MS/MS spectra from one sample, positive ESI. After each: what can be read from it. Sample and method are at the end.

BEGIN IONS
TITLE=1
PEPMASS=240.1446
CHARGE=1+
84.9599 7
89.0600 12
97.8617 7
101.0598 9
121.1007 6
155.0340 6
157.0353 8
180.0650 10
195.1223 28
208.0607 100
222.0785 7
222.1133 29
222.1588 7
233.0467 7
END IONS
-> Ion formula C9H22NO6+; adduct and structure open. A better scan would help confirm this. It comes off at 0.9 min.

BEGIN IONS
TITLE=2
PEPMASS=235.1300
102.0550 5 C4H8NO2+ (loss of C5H11NO3)
110.0711 9
113.9638 40
116.0706 12 C5H10NO2+ (loss of C4H9NO3)
118.0864 14 C5H12NO2+ (loss of C4H7NO3)
118.1227 31 C6H16NO+ (loss of C3H3NO4)
131.9743 16
134.0813 100 C5H12NO3+ (loss of C4H7NO2)
157.0067 3
161.0965 4
175.0181 4
175.0759 4
175.1118 4
185.0923 13 C8H13N2O3+ (loss of CH6O2)
189.1271 4
211.9308 4
217.1194 14 C9H17N2O4+ (loss of H2O)
END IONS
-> Ion C9H19N2O5+, likely [M+H]+ of C9H18N2O5; structure open. It comes off at 0.9 min.

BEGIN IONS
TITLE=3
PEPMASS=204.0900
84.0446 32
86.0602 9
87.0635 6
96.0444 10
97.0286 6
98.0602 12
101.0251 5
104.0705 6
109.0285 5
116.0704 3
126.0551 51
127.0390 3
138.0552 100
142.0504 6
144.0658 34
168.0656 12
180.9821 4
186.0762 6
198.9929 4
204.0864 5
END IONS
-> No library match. Formula: undetermined. Small ions: 138.0552 C7H8NO2+, 98.0602 C5H8NO+, 96.0444 C5H6NO+, 86.0602 C4H8NO+, 84.0446 C4H6NO+. It comes off at 0.9 min.

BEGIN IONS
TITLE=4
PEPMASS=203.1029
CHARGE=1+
82.0140 12
84.9599 7
86.0602 100 C4H8NO+ (loss of C4H7NO3)
88.0760 12 C4H10NO+ (loss of C4H5NO3)
97.1013 6 C7H13+ (loss of CH2N2O4)
100.0245 49
116.0707 30 C5H10NO2+ (loss of C3H5NO2)
118.0348 14
125.0968 9
129.1027 6 C6H13N2O+ (loss of C2H2O3)
162.0076 8
179.9814 47
185.0956 5
197.9921 38
203.1032 34 C8H15N2O4+ precursor
END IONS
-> Ion C8H15N2O4+, likely [M+H]+ of C8H14N2O4; structure open. Class: Carboxylic acids and derivatives. A better scan would help confirm this. It comes off at 0.9 min.

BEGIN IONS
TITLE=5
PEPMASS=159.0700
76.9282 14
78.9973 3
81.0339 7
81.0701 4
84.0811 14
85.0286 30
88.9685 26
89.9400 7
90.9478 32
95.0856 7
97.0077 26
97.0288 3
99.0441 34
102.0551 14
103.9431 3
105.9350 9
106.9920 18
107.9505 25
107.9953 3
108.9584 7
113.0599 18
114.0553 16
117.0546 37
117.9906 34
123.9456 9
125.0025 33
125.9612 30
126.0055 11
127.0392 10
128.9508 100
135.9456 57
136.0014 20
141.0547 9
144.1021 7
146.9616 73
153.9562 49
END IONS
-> Reads as inorganic or metal-containing ion. A better scan would help confirm this. It comes off at 0.9 min.

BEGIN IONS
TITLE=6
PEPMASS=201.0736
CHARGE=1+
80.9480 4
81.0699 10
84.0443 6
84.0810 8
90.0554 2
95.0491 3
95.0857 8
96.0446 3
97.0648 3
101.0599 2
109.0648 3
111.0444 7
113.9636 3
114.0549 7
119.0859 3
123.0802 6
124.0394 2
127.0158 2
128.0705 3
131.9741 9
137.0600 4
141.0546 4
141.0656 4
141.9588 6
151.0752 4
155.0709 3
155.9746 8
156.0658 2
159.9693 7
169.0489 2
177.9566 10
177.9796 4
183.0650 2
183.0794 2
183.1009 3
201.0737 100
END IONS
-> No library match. Formula: undetermined. Small ions: 156.0658 C7H10NO3+, 141.0656 C6H9N2O2+, 128.0705 C6H10NO2+, 124.0394 C6H6NO2+, 123.0802 C8H11O+, 101.0599 C5H9O2+, 96.0446 C5H6NO+, 90.0554 C3H8NO2+, 84.0443 C4H6NO+. It comes off at 0.9 min.

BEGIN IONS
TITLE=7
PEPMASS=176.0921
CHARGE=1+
84.0446 100 C4H6NO+ (loss of C3H8O3)
97.0077 4
98.0602 4
106.9920 7
116.0707 70 C5H10NO2+ (loss of C2H4O2)
125.0027 15
144.0657 45 C6H10NO3+ (loss of CH4O)
158.0030 4
158.0814 10 C7H12NO3+ (loss of H2O)
159.0654 11 C7H11O4+ (loss of NH3)
176.0921 8 C7H14NO4+ precursor
END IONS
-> Tentatively dimethyl 2-aminopentanedioate, COC(=O)CCC(N)C(=O)OC (C7H13NO4, [M+H]+). It comes off at 0.9 min.
Structure candidates for C7H13NO4 [M+H]+, most likely first: dimethyl 2-aminopentanedioate, COC(=O)CCC(N)C(=O)OC, p=69%; not listed, p=31%

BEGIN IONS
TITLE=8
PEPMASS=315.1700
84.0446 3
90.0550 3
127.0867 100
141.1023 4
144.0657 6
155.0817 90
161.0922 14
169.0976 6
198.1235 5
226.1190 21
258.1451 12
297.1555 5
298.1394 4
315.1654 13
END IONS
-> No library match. Candidate ion formulas, none certain: C18H23N2O3+, score 0.50. Top candidate: [M+H]+ of C18H22N2O3. Assuming C18H23N2O3+: peaks explained: 169.0976 C8H13N2O2+, 161.0922 C6H13N2O3+, 155.0817 C7H11N2O2+, 144.0657 C6H10NO3+, 141.1023 C7H13N2O+, 127.0867 C6H11N2O+. It comes off at 1.0 min.

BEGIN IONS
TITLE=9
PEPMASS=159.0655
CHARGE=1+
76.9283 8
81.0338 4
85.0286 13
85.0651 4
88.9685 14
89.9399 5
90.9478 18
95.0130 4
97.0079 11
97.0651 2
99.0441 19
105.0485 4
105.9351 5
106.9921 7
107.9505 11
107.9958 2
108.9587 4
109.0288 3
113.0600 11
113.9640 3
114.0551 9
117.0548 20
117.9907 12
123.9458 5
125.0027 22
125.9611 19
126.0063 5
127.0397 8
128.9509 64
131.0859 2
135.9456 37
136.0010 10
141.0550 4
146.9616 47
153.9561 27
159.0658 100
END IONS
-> Reads as inorganic or metal-containing ion. It comes off at 1.0 min.

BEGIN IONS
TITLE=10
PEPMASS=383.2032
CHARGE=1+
121.0285 41 C7H5O2+
126.0552 9 C6H8NO2+
136.0397 4 C7H6NO2+
138.0553 4 C7H8NO2+
150.0557 3
151.0393 5 C8H7O3+
165.0547 8 C9H9O3+
168.0662 9 C8H10NO3+
178.0502 4 C9H8NO3+
181.0498 50 C9H9O4+
186.0767 6 C8H12NO4+ (loss of C7H19NO5)
193.0499 17 C10H9O4+ (loss of C5H22N2O5)
196.0613 6 C9H10NO4+ (loss of C6H21NO5)
197.0452 6 C9H9O5+ (loss of C6H22N2O4)
198.0764 4
210.0765 8 C10H12NO4+ (loss of C5H19NO5)
211.0604 16
228.0869 10
229.0701 7
240.0864 3
246.0976 11
270.0976 8 C12H16NO6+ (loss of C3H15NO3)
288.1078 100 C12H18NO7+ (loss of C3H13NO2)
306.1183 13 C12H20NO8+ (loss of C3H11NO)
END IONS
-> Ion formula probably C15H31N2O9+. Another ion of the same compound would help confirm this. It comes off at 1.0 min.

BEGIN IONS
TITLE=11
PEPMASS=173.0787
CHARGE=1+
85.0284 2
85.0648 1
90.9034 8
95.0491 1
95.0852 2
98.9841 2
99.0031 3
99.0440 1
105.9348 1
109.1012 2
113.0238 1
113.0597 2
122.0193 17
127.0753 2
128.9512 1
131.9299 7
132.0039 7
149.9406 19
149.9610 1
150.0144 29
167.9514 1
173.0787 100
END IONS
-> Ion formula probably C6H14NaO4+. A better scan would help confirm this. It comes off at 1.0 min.

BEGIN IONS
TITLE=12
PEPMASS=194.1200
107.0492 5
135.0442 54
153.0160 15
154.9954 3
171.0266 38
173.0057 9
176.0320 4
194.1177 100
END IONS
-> Ion formula probably C11H16NO2+. It comes off at 1.0 min.

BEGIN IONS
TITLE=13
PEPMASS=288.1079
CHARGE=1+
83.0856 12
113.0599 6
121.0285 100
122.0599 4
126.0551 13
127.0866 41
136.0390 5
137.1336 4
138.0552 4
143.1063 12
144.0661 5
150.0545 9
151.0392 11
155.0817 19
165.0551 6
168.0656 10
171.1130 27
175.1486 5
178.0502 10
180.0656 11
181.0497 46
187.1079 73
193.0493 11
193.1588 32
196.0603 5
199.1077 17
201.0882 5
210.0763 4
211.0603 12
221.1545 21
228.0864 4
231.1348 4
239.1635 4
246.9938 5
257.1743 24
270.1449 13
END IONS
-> Ion formula probably C12H18NO7+. It comes off at 1.0 min.

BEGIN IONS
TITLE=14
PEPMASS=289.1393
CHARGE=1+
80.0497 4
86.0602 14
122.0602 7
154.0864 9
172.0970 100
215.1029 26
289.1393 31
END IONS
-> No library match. Candidate ion formulas, none certain: C12H21N2O6+, score 0.66. Top candidate: [M+H]+ of C12H20N2O6. Assuming C12H21N2O6+: peaks explained: 215.1029 C9H15N2O4+, 172.0970 C8H14NO3+, 154.0864 C8H12NO2+, 122.0602 C7H8NO+, 86.0602 C4H8NO+. Losses from the precursor: C8H13NO5 to 86.0602. It comes off at 1.0 min.

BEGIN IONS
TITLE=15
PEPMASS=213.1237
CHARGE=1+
79.0544 2 C6H7+ (loss of C4H10N2O3)
81.0702 2 C6H9+ (loss of C4H8N2O3)
82.0654 14 C5H8N+ (loss of C5H9NO3)
82.9451 7
83.0856 2 C6H11+ (loss of C4H6N2O3)
84.9599 10
88.0758 40 C4H10NO+ (loss of C6H7NO2)
93.0699 7 C7H9+ (loss of C3H8N2O3)
94.0651 3 C6H8N+ (loss of C4H9NO3)
95.0494 3 C6H7O+ (loss of C4H10N2O2)
95.0857 3 C7H11+ (loss of C3H6N2O3)
97.0648 2 C6H9O+ (loss of C4H8N2O2)
99.0443 2 C5H7O2+ (loss of C5H10N2O)
107.0857 7 C8H11+ (loss of C2H6N2O3)
109.0651 3 C7H9O+ (loss of C3H8N2O2)
111.0443 4 C6H7O2+ (loss of C4H10N2O)
111.0807 3 C7H11O+ (loss of C3H6N2O2)
116.0707 26 C5H10NO2+ (loss of C5H7NO)
121.1014 4 C9H13+ (loss of CH4N2O3)
125.0602 3 C7H9O2+ (loss of C3H8N2O)
125.0962 3 C8H13O+ (loss of C2H4N2O2)
135.0442 2 C8H7O2+ (loss of C2H10N2O)
135.0807 6 C9H11O+ (loss of CH6N2O2)
139.0390 3 C7H7O3+ (loss of C3H10N2)
139.0756 7 C8H11O2+ (loss of C2H6N2O)
143.9968 2
149.0966 6
153.0547 8 C8H9O3+ (loss of C2H8N2)
153.0913 8 C9H13O2+ (loss of CH4N2O)
153.1030 6 C8H13N2O+ (loss of C2H4O2)
167.0709 3 C9H11O3+ (loss of CH6N2)
167.1069 3
177.0919 2
194.9403 3
195.1023 6
213.1242 100 C10H17N2O3+ precursor
END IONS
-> Ion C10H17N2O3+, likely [M+H]+ of C10H16N2O3; structure open. It comes off at 1.0 min.

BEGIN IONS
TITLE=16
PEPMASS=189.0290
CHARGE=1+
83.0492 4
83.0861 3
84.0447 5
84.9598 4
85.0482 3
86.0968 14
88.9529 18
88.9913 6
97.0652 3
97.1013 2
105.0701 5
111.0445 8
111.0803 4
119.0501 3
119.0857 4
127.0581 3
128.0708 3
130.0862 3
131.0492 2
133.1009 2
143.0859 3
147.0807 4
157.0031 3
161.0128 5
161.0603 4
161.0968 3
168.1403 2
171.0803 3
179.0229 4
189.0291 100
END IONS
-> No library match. Formula: undetermined. Losses from the precursor: CH4O to 157.0031. Small ions: 111.0445 C6H7O2+. It comes off at 1.1 min.

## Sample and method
Source given for the study: environmental samples
Mass spectrometer: Q Exactive
Study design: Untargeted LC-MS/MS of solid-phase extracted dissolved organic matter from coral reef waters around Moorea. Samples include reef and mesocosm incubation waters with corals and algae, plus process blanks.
Run details: material: reef seawater dissolved organic matter (PPL extract); extract: solid-phase extraction (PPL); setting: coral reef, Moorea
Dataset: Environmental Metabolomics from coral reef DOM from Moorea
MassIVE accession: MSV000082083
